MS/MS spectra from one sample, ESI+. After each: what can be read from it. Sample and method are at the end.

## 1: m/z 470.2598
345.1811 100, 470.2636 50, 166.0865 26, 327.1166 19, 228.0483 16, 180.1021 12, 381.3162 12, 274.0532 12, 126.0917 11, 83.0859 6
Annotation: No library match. Formula: undetermined. Small ions: 126.0917 C7H12NO+, 83.0859 C6H11+. RT = 307 s

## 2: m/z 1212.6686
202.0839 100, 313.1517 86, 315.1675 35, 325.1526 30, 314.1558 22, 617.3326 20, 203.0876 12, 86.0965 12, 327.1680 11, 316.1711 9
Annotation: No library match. Formula: undetermined. Small ions: 86.0965 C5H12N+. RT = 306 s

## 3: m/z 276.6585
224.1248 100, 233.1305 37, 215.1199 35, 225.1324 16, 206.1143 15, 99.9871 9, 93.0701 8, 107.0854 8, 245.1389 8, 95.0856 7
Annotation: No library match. Formula: undetermined. RT = 311 s
